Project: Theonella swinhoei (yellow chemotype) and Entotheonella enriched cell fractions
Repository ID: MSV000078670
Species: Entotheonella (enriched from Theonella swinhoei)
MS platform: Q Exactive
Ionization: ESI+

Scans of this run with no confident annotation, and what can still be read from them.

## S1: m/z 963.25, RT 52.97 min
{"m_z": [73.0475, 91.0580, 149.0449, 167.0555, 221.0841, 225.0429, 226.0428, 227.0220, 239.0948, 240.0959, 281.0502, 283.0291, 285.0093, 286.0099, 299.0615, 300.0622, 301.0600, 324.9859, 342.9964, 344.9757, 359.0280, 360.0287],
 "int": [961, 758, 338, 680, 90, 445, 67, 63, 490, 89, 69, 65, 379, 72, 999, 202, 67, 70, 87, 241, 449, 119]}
Likely siloxane background ion.

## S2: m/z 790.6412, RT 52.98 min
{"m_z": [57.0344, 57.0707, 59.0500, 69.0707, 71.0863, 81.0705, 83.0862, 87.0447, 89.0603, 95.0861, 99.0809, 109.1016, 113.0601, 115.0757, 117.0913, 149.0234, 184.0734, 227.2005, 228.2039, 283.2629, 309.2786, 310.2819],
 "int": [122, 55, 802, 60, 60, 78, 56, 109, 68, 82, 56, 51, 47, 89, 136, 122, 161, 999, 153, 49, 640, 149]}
Low-mass fragments fit 117.0913 C6H13O2+, 115.0757 C6H11O2+, 109.1016 C8H13+, 99.0809 C6H11O+, 95.0861 C7H11+, 89.0603 C4H9O2+, 87.0447 C4H7O2+, 83.0862 C6H11+, 81.0705 C6H9+, 71.0863 C5H11+, 69.0707 C5H9+, 59.0500 C3H7O+, 57.0707 C4H9+. Formula: undetermined. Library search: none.

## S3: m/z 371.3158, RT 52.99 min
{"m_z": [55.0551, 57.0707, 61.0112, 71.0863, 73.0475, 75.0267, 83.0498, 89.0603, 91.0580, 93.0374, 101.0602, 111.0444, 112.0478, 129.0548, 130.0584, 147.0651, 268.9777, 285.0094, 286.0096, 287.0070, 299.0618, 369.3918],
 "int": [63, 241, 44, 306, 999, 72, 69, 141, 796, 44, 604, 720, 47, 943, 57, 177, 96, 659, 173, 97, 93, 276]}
Low-mass fragments fit 129.0548 C6H9O3+, 111.0444 C6H7O2+, 101.0602 C5H9O2+, 89.0603 C4H9O2+, 83.0498 C5H7O+, 71.0863 C5H11+. Formula: undetermined. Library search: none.

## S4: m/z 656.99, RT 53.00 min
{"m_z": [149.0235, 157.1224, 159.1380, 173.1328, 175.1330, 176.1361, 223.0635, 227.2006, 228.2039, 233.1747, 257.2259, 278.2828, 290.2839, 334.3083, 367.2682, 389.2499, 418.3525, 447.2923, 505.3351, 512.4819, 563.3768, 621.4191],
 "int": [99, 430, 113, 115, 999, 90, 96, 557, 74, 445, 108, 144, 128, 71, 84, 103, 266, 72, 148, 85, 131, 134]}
Low-mass fragments fit 173.1328 C13H17+. Formula: undetermined. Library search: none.

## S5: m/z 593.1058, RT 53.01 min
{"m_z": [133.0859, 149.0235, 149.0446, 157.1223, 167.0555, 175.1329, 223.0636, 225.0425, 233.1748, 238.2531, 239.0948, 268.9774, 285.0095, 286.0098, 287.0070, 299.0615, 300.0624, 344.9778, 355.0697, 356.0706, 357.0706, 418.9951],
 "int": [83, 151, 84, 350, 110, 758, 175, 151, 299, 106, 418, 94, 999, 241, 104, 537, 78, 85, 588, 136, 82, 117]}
Likely siloxane background ion.

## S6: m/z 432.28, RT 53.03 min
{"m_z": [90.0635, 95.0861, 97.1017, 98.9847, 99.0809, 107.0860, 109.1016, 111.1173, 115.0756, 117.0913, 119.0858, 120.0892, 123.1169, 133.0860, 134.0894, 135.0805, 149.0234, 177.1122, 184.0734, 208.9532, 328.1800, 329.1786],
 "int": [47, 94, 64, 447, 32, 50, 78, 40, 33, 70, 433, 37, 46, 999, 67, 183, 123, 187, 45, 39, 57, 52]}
Low-mass fragments fit 119.0858 C9H11+, 117.0913 C6H13O2+, 109.1016 C8H13+, 97.1017 C7H13+, 95.0861 C7H11+. Formula: undetermined. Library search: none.

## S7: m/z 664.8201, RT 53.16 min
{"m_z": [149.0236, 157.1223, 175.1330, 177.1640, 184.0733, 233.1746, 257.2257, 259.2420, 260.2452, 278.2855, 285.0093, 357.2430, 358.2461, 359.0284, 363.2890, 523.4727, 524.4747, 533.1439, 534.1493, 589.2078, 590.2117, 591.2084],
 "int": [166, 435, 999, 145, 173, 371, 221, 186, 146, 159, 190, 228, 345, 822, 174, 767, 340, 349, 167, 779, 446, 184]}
Formula: undetermined. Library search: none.

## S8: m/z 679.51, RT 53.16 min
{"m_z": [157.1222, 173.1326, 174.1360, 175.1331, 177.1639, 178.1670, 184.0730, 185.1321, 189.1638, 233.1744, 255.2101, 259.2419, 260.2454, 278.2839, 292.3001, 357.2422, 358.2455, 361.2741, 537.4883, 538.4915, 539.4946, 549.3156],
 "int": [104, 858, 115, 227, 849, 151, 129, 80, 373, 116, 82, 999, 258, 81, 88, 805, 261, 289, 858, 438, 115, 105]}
Low-mass fragments fit 173.1326 C13H17+. Formula: undetermined. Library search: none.

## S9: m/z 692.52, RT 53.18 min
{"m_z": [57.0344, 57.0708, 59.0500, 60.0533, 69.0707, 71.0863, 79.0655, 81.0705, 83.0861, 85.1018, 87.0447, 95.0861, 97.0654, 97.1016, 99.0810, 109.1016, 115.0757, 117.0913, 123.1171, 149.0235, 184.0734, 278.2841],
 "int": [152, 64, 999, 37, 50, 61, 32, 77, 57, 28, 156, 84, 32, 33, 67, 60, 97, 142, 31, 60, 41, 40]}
Low-mass fragments fit 117.0913 C6H13O2+, 115.0757 C6H11O2+, 109.1016 C8H13+, 99.0810 C6H11O+, 95.0861 C7H11+, 87.0447 C4H7O2+, 83.0861 C6H11+, 81.0705 C6H9+, 71.0863 C5H11+, 69.0707 C5H9+, 59.0500 C3H7O+. Formula: undetermined. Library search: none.

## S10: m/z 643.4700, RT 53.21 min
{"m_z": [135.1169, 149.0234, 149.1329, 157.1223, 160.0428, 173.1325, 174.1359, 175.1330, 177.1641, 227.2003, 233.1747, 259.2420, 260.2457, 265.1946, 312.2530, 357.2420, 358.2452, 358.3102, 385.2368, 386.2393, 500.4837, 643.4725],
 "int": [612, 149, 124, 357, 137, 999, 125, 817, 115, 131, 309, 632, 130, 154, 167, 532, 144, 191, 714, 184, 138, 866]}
Low-mass fragments fit 149.1329 C11H17+, 135.1169 C10H15+. Formula: undetermined. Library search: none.

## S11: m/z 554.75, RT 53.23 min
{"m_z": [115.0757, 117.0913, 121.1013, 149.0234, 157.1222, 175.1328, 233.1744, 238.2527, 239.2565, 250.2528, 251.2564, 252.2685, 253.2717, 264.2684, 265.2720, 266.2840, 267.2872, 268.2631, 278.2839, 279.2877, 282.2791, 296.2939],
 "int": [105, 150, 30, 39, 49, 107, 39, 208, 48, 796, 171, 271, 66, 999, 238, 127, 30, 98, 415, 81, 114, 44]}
Low-mass fragments fit 117.0913 C6H13O2+, 115.0757 C6H11O2+. Formula: undetermined. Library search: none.

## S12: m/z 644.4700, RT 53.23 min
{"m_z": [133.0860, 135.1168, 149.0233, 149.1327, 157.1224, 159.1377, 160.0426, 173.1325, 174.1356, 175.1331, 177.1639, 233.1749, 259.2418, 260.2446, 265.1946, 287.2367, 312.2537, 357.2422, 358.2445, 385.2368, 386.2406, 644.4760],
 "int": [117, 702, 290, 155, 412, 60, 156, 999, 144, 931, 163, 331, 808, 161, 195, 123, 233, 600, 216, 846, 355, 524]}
Low-mass fragments fit 149.1327 C11H17+, 135.1168 C10H15+. Formula: undetermined. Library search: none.

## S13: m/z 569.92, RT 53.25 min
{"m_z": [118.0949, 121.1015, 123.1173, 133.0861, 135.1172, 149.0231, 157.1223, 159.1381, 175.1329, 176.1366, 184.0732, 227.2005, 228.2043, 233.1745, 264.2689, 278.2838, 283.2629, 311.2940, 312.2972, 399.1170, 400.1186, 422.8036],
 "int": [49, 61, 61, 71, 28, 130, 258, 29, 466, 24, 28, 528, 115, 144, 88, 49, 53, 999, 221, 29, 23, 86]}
Low-mass fragments fit 123.1173 C9H15+, 121.1015 C9H13+. Formula: undetermined. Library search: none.

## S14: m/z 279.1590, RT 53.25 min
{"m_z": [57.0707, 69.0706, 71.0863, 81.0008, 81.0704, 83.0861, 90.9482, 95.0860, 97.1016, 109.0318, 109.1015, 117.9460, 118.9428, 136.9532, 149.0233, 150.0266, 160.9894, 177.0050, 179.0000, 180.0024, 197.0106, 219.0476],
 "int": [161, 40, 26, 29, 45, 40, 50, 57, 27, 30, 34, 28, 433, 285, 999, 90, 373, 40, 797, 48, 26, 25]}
Low-mass fragments fit 95.0860 C7H11+, 57.0707 C4H9+. Formula: undetermined. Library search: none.

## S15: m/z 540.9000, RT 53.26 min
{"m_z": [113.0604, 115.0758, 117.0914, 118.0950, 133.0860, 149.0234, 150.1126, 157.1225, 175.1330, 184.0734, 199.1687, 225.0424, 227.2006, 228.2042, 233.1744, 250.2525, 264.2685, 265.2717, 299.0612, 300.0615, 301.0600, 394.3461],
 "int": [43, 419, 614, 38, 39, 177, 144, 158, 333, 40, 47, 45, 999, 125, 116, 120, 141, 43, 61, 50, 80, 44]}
Low-mass fragments fit 150.1126 C6H16NO3+, 117.0914 C6H13O2+, 115.0758 C6H11O2+. Formula: undetermined. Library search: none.

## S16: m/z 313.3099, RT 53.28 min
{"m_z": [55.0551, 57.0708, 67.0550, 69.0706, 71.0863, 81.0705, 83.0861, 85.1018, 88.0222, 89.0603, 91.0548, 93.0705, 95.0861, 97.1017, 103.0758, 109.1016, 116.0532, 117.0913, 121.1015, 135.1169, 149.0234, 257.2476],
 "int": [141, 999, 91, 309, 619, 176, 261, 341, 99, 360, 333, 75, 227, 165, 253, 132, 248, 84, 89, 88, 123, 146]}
Low-mass fragments fit 117.0913 C6H13O2+, 109.1016 C8H13+, 103.0758 C5H11O2+, 97.1017 C7H13+, 95.0861 C7H11+, 93.0705 C7H9+, 91.0548 C7H7+, 89.0603 C4H9O2+, 85.1018 C6H13+, 83.0861 C6H11+, 81.0705 C6H9+, 71.0863 C5H11+, 69.0706 C5H9+, 67.0550 C5H7+. Possible markers: 91.0548 (benzyl or tropylium), 89.0603 (polyethylene glycol unit). Formula: undetermined. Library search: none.

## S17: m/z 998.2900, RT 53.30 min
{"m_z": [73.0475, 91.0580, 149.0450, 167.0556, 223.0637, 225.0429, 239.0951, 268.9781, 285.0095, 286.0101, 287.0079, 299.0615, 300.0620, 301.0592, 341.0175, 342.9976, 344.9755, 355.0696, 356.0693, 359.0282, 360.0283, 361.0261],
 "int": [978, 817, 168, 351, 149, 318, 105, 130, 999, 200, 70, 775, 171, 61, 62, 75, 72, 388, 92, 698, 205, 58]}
Likely siloxane background ion.

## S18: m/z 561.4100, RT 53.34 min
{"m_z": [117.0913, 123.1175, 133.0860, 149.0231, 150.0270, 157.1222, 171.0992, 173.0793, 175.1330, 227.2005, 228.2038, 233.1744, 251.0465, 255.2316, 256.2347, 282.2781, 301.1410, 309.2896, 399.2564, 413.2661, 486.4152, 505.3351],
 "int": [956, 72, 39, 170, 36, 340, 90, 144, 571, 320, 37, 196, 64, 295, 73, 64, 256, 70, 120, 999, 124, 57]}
Low-mass fragments fit 123.1175 C9H15+, 117.0913 C6H13O2+. Formula: undetermined. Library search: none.

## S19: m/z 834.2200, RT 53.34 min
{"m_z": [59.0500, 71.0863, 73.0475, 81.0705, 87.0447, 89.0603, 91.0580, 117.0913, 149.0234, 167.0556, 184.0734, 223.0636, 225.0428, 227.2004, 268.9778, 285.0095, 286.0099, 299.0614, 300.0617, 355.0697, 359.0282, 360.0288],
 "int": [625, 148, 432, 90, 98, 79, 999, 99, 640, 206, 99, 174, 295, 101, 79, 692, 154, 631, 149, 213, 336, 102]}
Likely siloxane background ion.

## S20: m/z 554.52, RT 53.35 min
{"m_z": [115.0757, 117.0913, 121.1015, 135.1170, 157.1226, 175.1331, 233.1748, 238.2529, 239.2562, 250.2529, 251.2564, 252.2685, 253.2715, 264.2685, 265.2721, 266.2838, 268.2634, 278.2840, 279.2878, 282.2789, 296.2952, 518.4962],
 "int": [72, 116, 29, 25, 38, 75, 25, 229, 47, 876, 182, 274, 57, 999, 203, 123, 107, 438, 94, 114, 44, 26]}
Low-mass fragments fit 117.0913 C6H13O2+, 115.0757 C6H11O2+. Formula: undetermined. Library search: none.

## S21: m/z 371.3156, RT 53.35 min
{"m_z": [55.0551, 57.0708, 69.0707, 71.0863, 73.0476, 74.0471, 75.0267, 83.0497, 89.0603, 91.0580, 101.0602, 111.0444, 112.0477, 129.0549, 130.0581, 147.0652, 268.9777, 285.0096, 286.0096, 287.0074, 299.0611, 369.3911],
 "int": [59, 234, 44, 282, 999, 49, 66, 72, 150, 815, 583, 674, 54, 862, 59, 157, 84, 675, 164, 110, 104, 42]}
Low-mass fragments fit 129.0549 C6H9O3+, 111.0444 C6H7O2+, 101.0602 C5H9O2+, 89.0603 C4H9O2+, 83.0497 C5H7O+, 71.0863 C5H11+. Possible markers: 89.0603 (polyethylene glycol unit). Formula: undetermined. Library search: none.

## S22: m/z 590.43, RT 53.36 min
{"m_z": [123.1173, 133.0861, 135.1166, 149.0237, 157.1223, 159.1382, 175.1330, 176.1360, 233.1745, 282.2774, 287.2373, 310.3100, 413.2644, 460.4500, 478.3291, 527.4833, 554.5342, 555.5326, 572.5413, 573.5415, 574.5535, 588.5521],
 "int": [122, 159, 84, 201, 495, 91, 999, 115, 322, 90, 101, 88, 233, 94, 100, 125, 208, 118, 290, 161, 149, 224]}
Low-mass fragments fit 123.1173 C9H15+. Formula: undetermined. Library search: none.
